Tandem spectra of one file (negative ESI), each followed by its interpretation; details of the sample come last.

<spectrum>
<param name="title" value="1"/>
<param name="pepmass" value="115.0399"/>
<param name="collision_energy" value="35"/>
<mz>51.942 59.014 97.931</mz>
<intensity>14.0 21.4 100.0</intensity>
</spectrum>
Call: Composition C5H7O3-; not identified further. A better scan would help confirm this. Much of the strong signal is not assigned to this ion. Observed at 6.4 min.

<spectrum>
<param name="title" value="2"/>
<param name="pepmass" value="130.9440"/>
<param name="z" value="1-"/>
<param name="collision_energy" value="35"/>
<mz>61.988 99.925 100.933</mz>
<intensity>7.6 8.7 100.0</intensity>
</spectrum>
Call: Likely inorganic or metal-containing ion. Confidence 0.80. Observed at 6.4 min.

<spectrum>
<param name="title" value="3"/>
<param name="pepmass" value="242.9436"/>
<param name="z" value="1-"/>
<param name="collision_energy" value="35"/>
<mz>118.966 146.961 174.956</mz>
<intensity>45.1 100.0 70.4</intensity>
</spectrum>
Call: Likely inorganic or metal-containing ion. Confidence 0.80. Observed at 6.4 min.

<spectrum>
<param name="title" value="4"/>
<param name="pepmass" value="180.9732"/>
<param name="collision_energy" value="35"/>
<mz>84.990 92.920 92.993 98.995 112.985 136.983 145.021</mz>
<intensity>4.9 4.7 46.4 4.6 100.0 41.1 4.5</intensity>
<label>"CF3O-" "" "" "" "C2F3O2-" "C2HF3NaO2-" ""</label>
</spectrum>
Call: Likely Trifluoroacetic acid, O=C(O)C(F)(F)F (C2HF3O2, [M-H+HCOONa]-). This ion alone may not settle the call. Confidence 0.71. The spectrum may be mixed. Observed at 6.4 min.

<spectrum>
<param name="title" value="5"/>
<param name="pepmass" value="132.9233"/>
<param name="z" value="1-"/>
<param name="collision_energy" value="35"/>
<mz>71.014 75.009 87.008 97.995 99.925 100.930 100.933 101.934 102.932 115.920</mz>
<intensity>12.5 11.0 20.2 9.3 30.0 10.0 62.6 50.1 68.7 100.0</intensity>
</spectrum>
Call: Likely inorganic or metal-containing ion. Confidence 0.80. Observed at 6.4 min.

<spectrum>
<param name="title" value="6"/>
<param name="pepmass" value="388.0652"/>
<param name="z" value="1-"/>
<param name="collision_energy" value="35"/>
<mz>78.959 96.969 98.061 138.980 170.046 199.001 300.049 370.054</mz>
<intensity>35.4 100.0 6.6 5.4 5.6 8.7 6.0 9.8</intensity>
<label>"O3P-" "H2O4P-" "C5H8NO-" "C2H4O5P-" "C7H8NO4-" "C4H8O7P-" "C8H15NO9P-" "C11H17NO11P-"</label>
</spectrum>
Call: [M-H]- of C11H20NO12P; best candidate, uncertain: 5-N-Acetyl-9-O-phospho-neuraminic acid, CC(=O)NC1C(O)CC(O)(C(=O)O)OC1C(O)C(O)COP(=O)(O)O. Likely class: Organooxygen compounds. Confidence 0.69. Observed at 6.4 min.
Structure candidates for C11H20NO12P [M-H]-, most likely first: 0.69 5-N-Acetyl-9-O-phospho-neuraminic acid, CC(=O)NC1C(O)CC(O)(C(=O)O)OC1C(O)C(O)COP(=O)(O)O | 0.14 CC(=O)NC(C(O)CC(=O)C(=O)O)C(O)C(O)C(O)COP(=O)(O)O | 0.17 none of these

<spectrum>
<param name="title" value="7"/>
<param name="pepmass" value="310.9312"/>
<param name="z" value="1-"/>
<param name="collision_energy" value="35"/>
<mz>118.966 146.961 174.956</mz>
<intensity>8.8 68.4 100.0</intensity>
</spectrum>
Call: Likely inorganic or metal-containing ion. Confidence 0.80. Observed at 6.4 min.

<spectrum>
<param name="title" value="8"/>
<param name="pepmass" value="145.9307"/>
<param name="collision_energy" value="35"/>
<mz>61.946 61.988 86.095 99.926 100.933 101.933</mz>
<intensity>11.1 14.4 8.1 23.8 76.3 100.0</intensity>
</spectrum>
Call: Likely inorganic or metal-containing ion. Confidence 0.80. Observed at 6.4 min.

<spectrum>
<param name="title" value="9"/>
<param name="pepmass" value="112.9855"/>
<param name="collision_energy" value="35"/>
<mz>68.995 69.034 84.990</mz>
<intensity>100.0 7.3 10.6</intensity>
<label>"CF3-" "" "CF3O-"</label>
</spectrum>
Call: Likely Trifluoroacetic acid, O=C(O)C(F)(F)F (C2HF3O2, [M-H]-). Likely class: Carboxylic acids and derivatives. Confidence 0.81. Observed at 6.4 min.
Structure candidates for C2HF3O2 [M-H]-, most likely first: 0.81 Trifluoroacetic acid, O=C(O)C(F)(F)F | 0.19 none of these

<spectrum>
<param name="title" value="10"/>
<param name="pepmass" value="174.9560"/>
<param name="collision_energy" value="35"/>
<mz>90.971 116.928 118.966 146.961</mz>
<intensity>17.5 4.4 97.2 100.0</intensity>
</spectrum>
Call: Probably not a sample metabolite as such: calcium adduct ion, CaC3H3O6-. Confidence 0.89. Observed at 6.4 min.

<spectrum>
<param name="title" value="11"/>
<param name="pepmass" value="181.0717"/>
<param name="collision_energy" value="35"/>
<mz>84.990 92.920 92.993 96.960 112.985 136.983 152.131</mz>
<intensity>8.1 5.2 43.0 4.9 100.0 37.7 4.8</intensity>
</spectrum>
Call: Tentative composition C6H13O6-. Much of the strong signal is not assigned to this ion. Observed at 6.4 min.

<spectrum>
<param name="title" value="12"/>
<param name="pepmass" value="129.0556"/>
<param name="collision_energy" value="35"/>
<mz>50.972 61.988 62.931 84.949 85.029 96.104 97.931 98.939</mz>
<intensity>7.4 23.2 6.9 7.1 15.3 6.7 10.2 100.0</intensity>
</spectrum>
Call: Tentative composition C6H9O3-. A better scan would help confirm this. Much of the strong signal is not assigned to this ion. Observed at 6.4 min.

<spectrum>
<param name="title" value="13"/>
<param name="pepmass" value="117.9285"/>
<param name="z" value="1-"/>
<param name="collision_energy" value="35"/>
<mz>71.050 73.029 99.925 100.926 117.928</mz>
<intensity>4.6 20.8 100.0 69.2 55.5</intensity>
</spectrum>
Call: Likely inorganic or metal-containing ion. Confidence 0.80. Observed at 6.4 min.

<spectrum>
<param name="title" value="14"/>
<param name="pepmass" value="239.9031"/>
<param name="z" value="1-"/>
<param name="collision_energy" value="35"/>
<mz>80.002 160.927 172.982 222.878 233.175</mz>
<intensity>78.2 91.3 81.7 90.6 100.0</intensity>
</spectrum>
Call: Likely inorganic or metal-containing ion. A better scan would help confirm this. Confidence 0.78. Observed at 6.4 min.

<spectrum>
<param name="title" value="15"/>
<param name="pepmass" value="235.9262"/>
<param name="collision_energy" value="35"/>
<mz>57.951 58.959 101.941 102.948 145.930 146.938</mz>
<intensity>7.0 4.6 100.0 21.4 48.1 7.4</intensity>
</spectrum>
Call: Likely inorganic or metal-containing ion. Confidence 0.80. Observed at 6.4 min.

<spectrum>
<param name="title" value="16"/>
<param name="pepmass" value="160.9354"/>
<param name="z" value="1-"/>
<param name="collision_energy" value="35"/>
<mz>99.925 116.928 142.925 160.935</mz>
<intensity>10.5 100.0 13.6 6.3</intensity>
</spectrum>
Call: Likely inorganic or metal-containing ion. Confidence 0.80. Observed at 6.4 min.

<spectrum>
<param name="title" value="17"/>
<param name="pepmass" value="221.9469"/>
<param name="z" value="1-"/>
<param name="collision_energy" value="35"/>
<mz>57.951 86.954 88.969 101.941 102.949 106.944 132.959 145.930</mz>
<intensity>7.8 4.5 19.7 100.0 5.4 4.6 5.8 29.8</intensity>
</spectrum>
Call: Likely inorganic or metal-containing ion. Confidence 0.80. Observed at 6.4 min.

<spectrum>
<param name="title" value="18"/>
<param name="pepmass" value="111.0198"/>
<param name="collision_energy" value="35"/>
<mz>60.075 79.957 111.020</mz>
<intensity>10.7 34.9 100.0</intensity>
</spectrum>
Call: Tentative composition C4H3N2O2-. A better scan would help confirm this. Observed at 6.5 min.

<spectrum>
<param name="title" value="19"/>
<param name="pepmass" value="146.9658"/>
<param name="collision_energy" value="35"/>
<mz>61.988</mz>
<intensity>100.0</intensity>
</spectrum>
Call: Likely inorganic or metal-containing ion. A better scan would help confirm this. Confidence 0.78. Observed at 6.5 min.

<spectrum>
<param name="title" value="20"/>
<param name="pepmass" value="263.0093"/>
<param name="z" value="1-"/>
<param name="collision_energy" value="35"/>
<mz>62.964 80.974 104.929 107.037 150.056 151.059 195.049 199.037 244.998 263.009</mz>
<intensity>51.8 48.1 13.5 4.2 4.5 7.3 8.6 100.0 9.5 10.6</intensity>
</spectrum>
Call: Tentative composition C5H13O8P2-. Observed at 6.5 min.

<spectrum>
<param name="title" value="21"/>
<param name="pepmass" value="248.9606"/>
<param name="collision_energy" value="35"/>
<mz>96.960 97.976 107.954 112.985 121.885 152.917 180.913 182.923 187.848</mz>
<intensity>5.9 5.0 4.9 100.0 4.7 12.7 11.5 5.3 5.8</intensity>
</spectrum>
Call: Likely inorganic or metal-containing ion. A better scan would help confirm this. Confidence 0.78. Observed at 6.5 min.

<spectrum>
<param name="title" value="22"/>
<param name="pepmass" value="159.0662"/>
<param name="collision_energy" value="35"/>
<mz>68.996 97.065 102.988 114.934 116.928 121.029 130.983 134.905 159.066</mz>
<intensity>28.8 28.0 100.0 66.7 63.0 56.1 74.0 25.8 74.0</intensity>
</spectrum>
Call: Composition C7H11O4-; not identified further. A better scan would help confirm this. Much of the strong signal is not assigned to this ion. Observed at 6.5 min.

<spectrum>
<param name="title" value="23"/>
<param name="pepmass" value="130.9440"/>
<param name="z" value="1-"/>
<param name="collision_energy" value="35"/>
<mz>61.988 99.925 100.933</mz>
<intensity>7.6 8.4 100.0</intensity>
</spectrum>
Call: Likely inorganic or metal-containing ion. Confidence 0.80. Observed at 6.5 min.

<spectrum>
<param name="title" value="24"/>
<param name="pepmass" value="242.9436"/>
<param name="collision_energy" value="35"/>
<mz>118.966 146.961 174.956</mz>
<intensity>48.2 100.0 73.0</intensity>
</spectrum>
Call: Likely inorganic or metal-containing ion. A better scan would help confirm this. Confidence 0.78. Observed at 6.5 min.

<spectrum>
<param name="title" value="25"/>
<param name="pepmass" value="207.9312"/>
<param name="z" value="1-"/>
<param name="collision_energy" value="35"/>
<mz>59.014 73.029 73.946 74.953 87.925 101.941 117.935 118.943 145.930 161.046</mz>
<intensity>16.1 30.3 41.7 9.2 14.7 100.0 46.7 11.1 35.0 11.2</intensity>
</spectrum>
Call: Likely inorganic or metal-containing ion. Confidence 0.80. Observed at 6.5 min.

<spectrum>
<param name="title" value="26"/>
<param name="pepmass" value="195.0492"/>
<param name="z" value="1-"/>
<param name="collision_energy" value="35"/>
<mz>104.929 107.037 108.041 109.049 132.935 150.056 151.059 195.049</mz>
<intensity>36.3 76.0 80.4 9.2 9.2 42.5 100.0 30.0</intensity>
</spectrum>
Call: Composition C9H8NO4-; not identified further. What was isolated is the M+1 isotope of that ion. Observed at 6.5 min.

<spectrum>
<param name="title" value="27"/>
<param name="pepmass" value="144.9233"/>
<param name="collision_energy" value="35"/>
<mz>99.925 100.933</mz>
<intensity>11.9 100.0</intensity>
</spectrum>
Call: Likely inorganic or metal-containing ion. Confidence 0.80. Observed at 6.5 min.

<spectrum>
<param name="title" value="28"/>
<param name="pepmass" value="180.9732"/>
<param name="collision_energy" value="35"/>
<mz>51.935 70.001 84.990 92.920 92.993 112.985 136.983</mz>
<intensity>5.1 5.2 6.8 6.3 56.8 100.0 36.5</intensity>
<label>"" "" "CF3O-" "" "" "C2F3O2-" "C2HF3NaO2-"</label>
</spectrum>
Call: Likely Trifluoroacetic acid, O=C(O)C(F)(F)F (C2HF3O2, [M-H+HCOONa]-). This ion alone may not settle the call. Confidence 0.71. The spectrum may be mixed. Observed at 6.5 min.

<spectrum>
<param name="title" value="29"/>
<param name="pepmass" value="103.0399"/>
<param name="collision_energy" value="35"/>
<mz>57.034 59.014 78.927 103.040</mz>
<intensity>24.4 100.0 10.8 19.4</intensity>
<label>"C3H5O-" "C2H3O2-" "" "C4H7O3- (precursor)"</label>
</spectrum>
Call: Tentative composition C4H7O3-. Confidence 0.78. Observed at 6.5 min.

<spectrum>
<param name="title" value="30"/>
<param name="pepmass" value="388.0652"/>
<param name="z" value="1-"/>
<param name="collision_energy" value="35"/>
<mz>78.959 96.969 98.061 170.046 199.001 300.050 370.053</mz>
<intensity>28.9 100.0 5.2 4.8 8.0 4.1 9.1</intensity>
<label>"O3P-" "H2O4P-" "C5H8NO-" "C7H8NO4-" "C4H8O7P-" "" "C11H17NO11P-"</label>
</spectrum>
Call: [M-H]- of C11H20NO12P; best candidate, uncertain: 5-N-Acetyl-9-O-phospho-neuraminic acid, CC(=O)NC1C(O)CC(O)(C(=O)O)OC1C(O)C(O)COP(=O)(O)O. Confidence 0.69. Observed at 6.5 min.
Structure candidates for C11H20NO12P [M-H]-, most likely first: 0.69 5-N-Acetyl-9-O-phospho-neuraminic acid, CC(=O)NC1C(O)CC(O)(C(=O)O)OC1C(O)C(O)COP(=O)(O)O | 0.14 CC(=O)NC(C(O)CC(=O)C(=O)O)C(O)C(O)C(O)COP(=O)(O)O | 0.17 none of these

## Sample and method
Source: Homo sapiens
Instrument: Thermo Fusion Tribrid Orbitrap
Treatment: before FMT-AID
Clinical group: ulcerative colitis
Material: colon biopsy
Sample: factor: Pre-FMT; sample source: Biopsy
Data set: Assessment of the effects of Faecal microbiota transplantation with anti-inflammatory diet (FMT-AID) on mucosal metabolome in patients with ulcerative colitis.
